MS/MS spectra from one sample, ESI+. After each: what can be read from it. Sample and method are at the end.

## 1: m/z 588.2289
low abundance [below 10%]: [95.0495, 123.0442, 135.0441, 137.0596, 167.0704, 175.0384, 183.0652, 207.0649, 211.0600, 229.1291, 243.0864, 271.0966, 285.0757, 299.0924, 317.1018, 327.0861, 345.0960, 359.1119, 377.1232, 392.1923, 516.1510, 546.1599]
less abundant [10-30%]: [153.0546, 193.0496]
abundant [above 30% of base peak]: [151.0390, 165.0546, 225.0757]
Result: [M+NH4]+ of C26H34O14; a weak lead is 2''-Methoxy-(S)-oleuropein, CC=C1C(OC2OC(CO)C(O)C(O)C2O)OC=C(C(=O)OC)C1CC(=O)OCC(OC)c1ccc(O)c(O)c1 or something close to it. Class: Prenol lipids. RT 5.0 min.
Annotated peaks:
- 123.0442 = C7H7O2+
- 151.0390 = C8H7O3+
- 153.0546 = C8H9O3+
- 165.0546 = C9H9O3+
- 183.0652 = C9H11O4+
- 193.0496 = C10H9O4+
- 207.0649 = C11H11O4+
- 211.0600 = C10H11O5+
- 225.0757 = C11H13O5+
- 243.0864 = C11H15O6+
- 285.0757 = C16H13O5+
- 317.1018 = C17H17O6+
Candidates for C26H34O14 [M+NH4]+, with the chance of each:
- 2''-Methoxy-(S)-oleuropein, CC=C1C(OC2OC(CO)C(O)C(O)C2O)OC=C(C(=O)OC)C1CC(=O)OCC(OC)c1ccc(O)c(O)c1 (41%)
- something else (59%)

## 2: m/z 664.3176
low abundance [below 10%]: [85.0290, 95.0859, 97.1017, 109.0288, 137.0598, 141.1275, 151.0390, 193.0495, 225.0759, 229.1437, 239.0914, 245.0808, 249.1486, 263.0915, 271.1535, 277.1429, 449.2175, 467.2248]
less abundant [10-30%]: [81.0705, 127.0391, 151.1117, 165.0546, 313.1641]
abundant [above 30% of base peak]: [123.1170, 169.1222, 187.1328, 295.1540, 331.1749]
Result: Ranked ion formulas (unconfirmed): C30H50NO15+, score 0.77. Top candidate: [M+NH4]+ of C30H46O15. Assuming C30H50NO15+: assigned ions: 331.1749 C16H27O7+, 313.1641 C16H25O6+, 295.1540 C16H23O5+, 277.1429 C16H21O4+, 271.1535 C14H23O5+, 245.0808 C14H13O4+, 229.1437 C12H21O4+, 225.0759 C11H13O5+, 187.1328 C10H19O3+, 169.1222 C10H17O2+, 165.0546 C9H9O3+, 151.1117 C10H15O+, 151.0390 C8H7O3+, 127.0391 C6H7O3+, 123.1170 C9H15+, 109.0288 C6H5O2+, 95.0859 C7H11+, 81.0705 C6H9+. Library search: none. RT 4.7 min.

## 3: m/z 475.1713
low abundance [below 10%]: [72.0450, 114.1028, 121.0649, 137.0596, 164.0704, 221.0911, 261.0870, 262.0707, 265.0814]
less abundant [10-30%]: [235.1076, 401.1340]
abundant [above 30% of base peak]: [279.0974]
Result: Ranked ion formulas (unconfirmed): C23H27N2O9+, score 0.84. Top candidate: [M+H]+ of C23H26N2O9. Assuming C23H27N2O9+: main product ions: 401.1340 C20H21N2O7+, 279.0974 C13H15N2O5+, 262.0707 C13H12NO5+, 235.1076 C12H15N2O3+, 164.0704 C9H10NO2+. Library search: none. RT 4.6 min.

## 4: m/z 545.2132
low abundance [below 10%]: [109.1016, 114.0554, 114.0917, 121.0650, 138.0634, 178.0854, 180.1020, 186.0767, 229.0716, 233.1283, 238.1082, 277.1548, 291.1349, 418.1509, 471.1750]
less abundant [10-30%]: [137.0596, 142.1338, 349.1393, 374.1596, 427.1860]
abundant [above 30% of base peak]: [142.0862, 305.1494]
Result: Ion C27H33N2O10+, likely [M+H]+ of C27H32N2O10; structure open. RT 5.0 min.
Annotated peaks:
- 142.0862 = C7H12NO2+
- 180.1020 = C10H14NO2+
- 305.1494 = C16H21N2O4+
- 349.1393 = C17H21N2O6+
- 374.1596 = C20H24NO6+
- 427.1860 = C23H27N2O6+
- 471.1750 = C24H27N2O8+ (loss of C3H6O2)

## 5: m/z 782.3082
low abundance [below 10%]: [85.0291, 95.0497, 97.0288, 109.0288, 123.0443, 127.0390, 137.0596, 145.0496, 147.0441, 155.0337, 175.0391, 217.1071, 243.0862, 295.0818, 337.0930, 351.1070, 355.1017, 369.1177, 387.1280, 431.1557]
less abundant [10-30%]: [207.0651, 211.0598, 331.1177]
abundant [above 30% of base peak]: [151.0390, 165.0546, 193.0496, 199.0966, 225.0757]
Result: Ion C33H52NO20+, likely [M+NH4]+ of C33H48O20; structure open. RT 4.8 min.
Annotated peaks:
- 95.0497 = C6H7O+
- 123.0443 = C7H7O2+
- 127.0390 = C6H7O3+
- 151.0390 = C8H7O3+
- 165.0546 = C9H9O3+
- 175.0391 = C10H7O3+
- 193.0496 = C10H9O4+
- 199.0966 = C10H15O4+
- 207.0651 = C11H11O4+
- 211.0598 = C10H11O5+
- 225.0757 = C11H13O5+
- 243.0862 = C11H15O6+
- 295.0818 = C14H15O7+
- 331.1177 = C18H19O6+
- 355.1017 = C16H19O9+
- 369.1177 = C17H21O9+
- 387.1280 = C17H23O10+

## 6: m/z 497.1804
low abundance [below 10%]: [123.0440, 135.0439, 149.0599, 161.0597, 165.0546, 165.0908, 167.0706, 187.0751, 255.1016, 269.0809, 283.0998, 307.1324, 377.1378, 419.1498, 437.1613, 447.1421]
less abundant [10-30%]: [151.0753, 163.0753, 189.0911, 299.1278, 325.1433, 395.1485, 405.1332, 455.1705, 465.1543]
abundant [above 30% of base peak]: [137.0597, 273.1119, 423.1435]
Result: Ion formula probably C27H29O9+. RT 5.1 min.
Annotated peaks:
- 123.0440 = C7H7O2+
- 135.0439 = C8H7O2+
- 149.0599 = C9H9O2+
- 151.0753 = C9H11O2+
- 161.0597 = C10H9O2+
- 163.0753 = C10H11O2+
- 165.0546 = C9H9O3+
- 165.0908 = C10H13O2+
- 167.0706 = C9H11O3+
- 187.0751 = C12H11O2+
- 189.0911 = C12H13O2+
- 255.1016 = C16H15O3+
- 269.0809 = C16H13O4+
- 273.1119 = C16H17O4+
- 299.1278 = C18H19O4+
- 307.1324 = C20H19O3+
- 325.1433 = C20H21O4+
- 377.1378 = C23H21O5+
- 395.1485 = C23H23O6+
- 405.1332 = C24H21O6+ (loss of C3H8O3)
- 419.1498 = C25H23O6+ (loss of C2H6O3)
- 423.1435 = C24H23O7+ (loss of C3H6O2)
- 455.1705 = C25H27O8+ (loss of C2H2O)
- 465.1543 = C26H25O8+ (loss of CH4O)

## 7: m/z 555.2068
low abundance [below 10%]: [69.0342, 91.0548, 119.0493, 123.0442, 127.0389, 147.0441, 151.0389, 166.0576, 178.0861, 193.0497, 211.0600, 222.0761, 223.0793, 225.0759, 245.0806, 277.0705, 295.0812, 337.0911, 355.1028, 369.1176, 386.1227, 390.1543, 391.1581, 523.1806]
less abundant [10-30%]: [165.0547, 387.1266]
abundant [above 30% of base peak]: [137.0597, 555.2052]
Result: Ion C26H35O13+, likely [M+H]+ of C26H34O13; structure open. RT 4.7 min.
Annotated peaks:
- 151.0389 = C8H7O3+
- 165.0547 = C9H9O3+
- 193.0497 = C10H9O4+
- 337.0911 = C16H17O8+
- 555.2052 = C26H35O13+ precursor

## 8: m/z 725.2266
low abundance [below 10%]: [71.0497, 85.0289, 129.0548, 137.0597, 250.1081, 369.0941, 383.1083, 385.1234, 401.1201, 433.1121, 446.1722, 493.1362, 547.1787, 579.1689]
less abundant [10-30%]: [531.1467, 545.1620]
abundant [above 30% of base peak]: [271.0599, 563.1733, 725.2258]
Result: Likely Ligustroflavone, CC1OC(OCC2OC(Oc3cc(O)c4c(=O)cc(-c5ccc(O)cc5)oc4c3)C(OC3OC(C)C(O)C(O)C3O)C(O)C2O)C(O)C(O)C1O or a close isomer (C33H40O18, [M+H]+). Class: Flavonoids. RT 4.5 min.
Annotated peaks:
- 71.0497 = C4H7O+
- 85.0289 = C4H5O2+
- 271.0599 = C15H11O5+
- 725.2258 = C33H41O18+ precursor
Candidates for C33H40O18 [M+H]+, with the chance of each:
- Ligustroflavone, CC1OC(OCC2OC(Oc3cc(O)c4c(=O)cc(-c5ccc(O)cc5)oc4c3)C(OC3OC(C)C(O)C(O)C3O)C(O)C2O)C(O)C(O)C1O (23%)
- something else (77%)

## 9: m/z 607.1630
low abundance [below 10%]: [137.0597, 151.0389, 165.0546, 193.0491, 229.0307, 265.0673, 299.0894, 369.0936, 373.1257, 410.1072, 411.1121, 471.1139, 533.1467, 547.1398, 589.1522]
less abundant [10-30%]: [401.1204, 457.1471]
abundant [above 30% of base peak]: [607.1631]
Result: Ion formula probably C26H32NaO15+. RT 5.0 min.
Annotated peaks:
- 151.0389 = C8H7O3+
- 165.0546 = C9H9O3+
- 193.0491 = C10H9O4+
- 299.0894 = C15H16NaO5+
- 369.0936 = C18H18NaO7+
- 373.1257 = C18H22NaO7+
- 401.1204 = C19H22NaO8+
- 411.1121 = C15H23O13+
- 457.1471 = C22H26NaO9+
- 471.1139 = C20H23O13+
- 589.1522 = C26H30NaO14+ (loss of H2O)
- 607.1631 = C26H32NaO15+ precursor

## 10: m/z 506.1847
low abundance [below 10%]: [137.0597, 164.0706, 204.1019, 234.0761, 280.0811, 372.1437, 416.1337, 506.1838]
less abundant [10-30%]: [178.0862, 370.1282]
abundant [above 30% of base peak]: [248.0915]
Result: Ranked ion formulas (unconfirmed): C25H32NO8S+, score 0.86. Assuming C25H32NO8S+: assigned ions: 372.1437 C20H22NO6+, 370.1282 C20H20NO6+, 248.0915 C13H14NO4+, 178.0862 C10H12NO2+. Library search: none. RT 4.8 min.

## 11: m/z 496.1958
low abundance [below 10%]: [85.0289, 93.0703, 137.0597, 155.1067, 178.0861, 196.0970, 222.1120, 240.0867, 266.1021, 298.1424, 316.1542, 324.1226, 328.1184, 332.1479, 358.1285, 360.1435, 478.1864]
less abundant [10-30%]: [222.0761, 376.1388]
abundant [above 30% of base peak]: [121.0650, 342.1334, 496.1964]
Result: Ranked ion formulas (unconfirmed): C27H30NO8+, score 0.75; C19H34N3O10S+, score 0.22. Assuming C27H30NO8+: main product ions: 478.1864 C27H28NO7+, 376.1388 C19H22NO7+, 360.1435 C19H22NO6+, 342.1334 C19H20NO5+, 324.1226 C19H18NO4+, 266.1021 C13H16NO5+, 222.0761 C11H12NO4+, 178.0861 C10H12NO2+, 155.1067 C9H15O2+, 121.0650 C8H9O+. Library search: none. RT 4.5 min.

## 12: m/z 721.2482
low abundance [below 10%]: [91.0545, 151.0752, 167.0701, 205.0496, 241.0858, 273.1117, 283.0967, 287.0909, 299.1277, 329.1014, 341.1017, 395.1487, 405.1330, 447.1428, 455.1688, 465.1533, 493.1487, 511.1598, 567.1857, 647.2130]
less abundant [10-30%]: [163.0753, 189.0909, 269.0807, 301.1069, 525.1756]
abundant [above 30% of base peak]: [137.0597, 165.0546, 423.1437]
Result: Ranked ion formulas (unconfirmed): C38H41O14+, score 0.54. Top candidate: [M+H]+ of C38H40O14. Assuming C38H41O14+: assigned ions: 647.2130 C35H35O12+, 525.1756 C28H29O10+, 493.1487 C27H25O9+, 465.1533 C26H25O8+, 455.1688 C25H27O8+, 423.1437 C24H23O7+, 405.1330 C24H21O6+, 395.1487 C23H23O6+, 341.1017 C19H17O6+, 329.1014 C18H17O6+, 301.1069 C17H17O5+, 287.0909 C16H15O5+, 273.1117 C16H17O4+, 269.0807 C16H13O4+, 241.0858 C15H13O3+, 205.0496 C11H9O4+, 189.0909 C12H13O2+, 167.0701 C9H11O3+, 165.0546 C9H9O3+, 163.0753 C10H11O2+, 151.0752 C9H11O2+. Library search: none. RT 5.0 min.

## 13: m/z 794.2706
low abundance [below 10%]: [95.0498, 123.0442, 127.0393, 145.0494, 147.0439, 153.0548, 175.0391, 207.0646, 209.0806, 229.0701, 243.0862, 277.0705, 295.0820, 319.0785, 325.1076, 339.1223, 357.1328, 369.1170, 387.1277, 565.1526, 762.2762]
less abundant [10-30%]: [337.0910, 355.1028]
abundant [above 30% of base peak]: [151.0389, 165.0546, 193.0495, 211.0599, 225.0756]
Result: Ion C33H48NO21+, likely [M+NH4]+ of C33H44O21; structure open. RT 4.7 min.
Annotated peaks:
- 123.0442 = C7H7O2+
- 151.0389 = C8H7O3+
- 153.0548 = C8H9O3+
- 165.0546 = C9H9O3+
- 175.0391 = C10H7O3+
- 193.0495 = C10H9O4+
- 207.0646 = C11H11O4+
- 211.0599 = C10H11O5+
- 225.0756 = C11H13O5+
- 243.0862 = C11H15O6+
- 295.0820 = C14H15O7+
- 337.0910 = C16H17O8+
- 355.1028 = C16H19O9+
- 357.1328 = C20H21O6+
- 369.1170 = C17H21O9+
- 387.1277 = C17H23O10+

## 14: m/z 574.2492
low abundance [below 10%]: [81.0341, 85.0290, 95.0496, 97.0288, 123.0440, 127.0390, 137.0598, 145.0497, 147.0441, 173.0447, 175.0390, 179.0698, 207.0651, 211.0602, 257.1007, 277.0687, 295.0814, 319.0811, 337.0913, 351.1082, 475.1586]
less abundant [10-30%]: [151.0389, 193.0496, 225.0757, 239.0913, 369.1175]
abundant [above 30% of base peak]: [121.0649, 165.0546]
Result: Ion formula probably C26H40NO13+. RT 5.0 min.
Annotated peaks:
- 121.0649 = C8H9O+
- 127.0390 = C6H7O3+
- 151.0389 = C8H7O3+
- 165.0546 = C9H9O3+
- 193.0496 = C10H9O4+
- 207.0651 = C11H11O4+
- 225.0757 = C11H13O5+
- 239.0913 = C12H15O5+
- 337.0913 = C16H17O8+
- 351.1082 = C17H19O8+
- 369.1175 = C17H21O9+

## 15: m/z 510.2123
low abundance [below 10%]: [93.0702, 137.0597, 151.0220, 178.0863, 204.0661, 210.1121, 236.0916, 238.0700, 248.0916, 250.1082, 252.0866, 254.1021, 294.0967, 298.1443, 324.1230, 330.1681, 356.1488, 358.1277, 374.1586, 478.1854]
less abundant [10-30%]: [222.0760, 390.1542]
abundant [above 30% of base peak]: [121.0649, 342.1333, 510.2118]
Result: Tentatively Erythro-canabisine H, COc1cc(C(O)C(CO)Oc2ccc(C=CC(=O)NCCc3ccc(O)cc3)cc2OC)ccc1O (C28H31NO8, [M+H]+). A better scan would help confirm this. RT 4.6 min.
Annotated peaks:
- 121.0649 = C8H9O+
- 178.0863 = C10H12NO2+
- 222.0760 = C11H12NO4+
- 252.0866 = C12H14NO5+
- 324.1230 = C19H18NO4+
- 342.1333 = C19H20NO5+
- 356.1488 = C20H22NO5+
- 390.1542 = C20H24NO7+
- 478.1854 = C27H28NO7+ (loss of CH4O)
- 510.2118 = C28H32NO8+ precursor
Candidates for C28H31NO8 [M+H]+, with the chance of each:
- Erythro-canabisine H, COc1cc(C(O)C(CO)Oc2ccc(C=CC(=O)NCCc3ccc(O)cc3)cc2OC)ccc1O (63%)
- something else (37%)

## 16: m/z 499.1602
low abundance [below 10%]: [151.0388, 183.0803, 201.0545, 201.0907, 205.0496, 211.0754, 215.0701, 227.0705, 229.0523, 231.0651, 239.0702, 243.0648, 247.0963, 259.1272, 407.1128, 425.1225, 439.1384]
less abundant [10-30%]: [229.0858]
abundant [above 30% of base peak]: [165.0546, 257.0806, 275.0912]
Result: Ion formula probably C26H27O10+. RT 4.9 min.
Annotated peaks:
- 165.0546 = C9H9O3+
- 201.0545 = C12H9O3+
- 211.0754 = C14H11O2+
- 229.0858 = C14H13O3+
- 231.0651 = C13H11O4+
- 239.0702 = C15H11O3+
- 257.0806 = C15H13O4+
- 275.0912 = C15H15O5+

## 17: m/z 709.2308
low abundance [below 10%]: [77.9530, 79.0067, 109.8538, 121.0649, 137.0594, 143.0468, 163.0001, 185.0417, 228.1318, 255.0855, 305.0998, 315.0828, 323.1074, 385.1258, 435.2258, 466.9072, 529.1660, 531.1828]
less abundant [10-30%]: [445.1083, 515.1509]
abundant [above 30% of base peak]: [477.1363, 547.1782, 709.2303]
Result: [M+Na]+ of C31H42O17; a weak lead is CC=C1C(OC2OC(CO)C(O)C(O)C2O)OC=C(C(=O)OC)C1CC(=O)OC1C(CO)OC(OCCc2ccc(O)cc2)C(O)C1O or something close to it. RT 4.6 min.
Annotated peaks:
- 121.0649 = C8H9O+
- 143.0468 = C8H8NaO+
- 477.1363 = C21H26NaO11+
- 515.1509 = C24H28NaO11+
- 547.1782 = C25H32NaO12+
- 709.2303 = C31H42NaO17+ precursor

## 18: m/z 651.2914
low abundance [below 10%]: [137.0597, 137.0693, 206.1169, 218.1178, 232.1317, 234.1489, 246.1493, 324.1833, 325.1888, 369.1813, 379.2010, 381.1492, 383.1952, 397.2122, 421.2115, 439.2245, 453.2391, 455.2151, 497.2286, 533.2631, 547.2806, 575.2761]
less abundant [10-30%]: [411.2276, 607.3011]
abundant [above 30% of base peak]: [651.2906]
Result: Losses from the precursor: CO2 to 607.3011. No confident formula. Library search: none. RT 5.1 min.

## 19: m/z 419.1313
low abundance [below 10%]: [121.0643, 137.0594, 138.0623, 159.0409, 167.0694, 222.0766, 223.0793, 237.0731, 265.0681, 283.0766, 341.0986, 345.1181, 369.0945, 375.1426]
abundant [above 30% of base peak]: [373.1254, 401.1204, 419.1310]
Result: Ion C19H24NaO9+, likely [M+Na]+ of C19H24O9; structure open. RT 5.1 min.
Annotated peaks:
- 237.0731 = C10H14NaO5+
- 265.0681 = C11H14NaO6+
- 341.0986 = C17H18NaO6+ (loss of C2H6O3)
- 373.1254 = C18H22NaO7+ (loss of CH2O2)
- 401.1204 = C19H22NaO8+ (loss of H2O)
- 419.1310 = C19H24NaO9+ precursor
Candidates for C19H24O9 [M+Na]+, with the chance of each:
- CC=C(C=O)C(CC(=O)OCCc1ccc(O)c(O)c1)C(C(=O)OC)C(O)O (27%)
- something else (73%)

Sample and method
Species: Olea europaea
Instrument: Orbitrap Fusion
This injection: material: leaf; setting: botanical garden, adult live plants
Project: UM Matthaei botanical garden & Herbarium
Tags: Plant peptides
Repository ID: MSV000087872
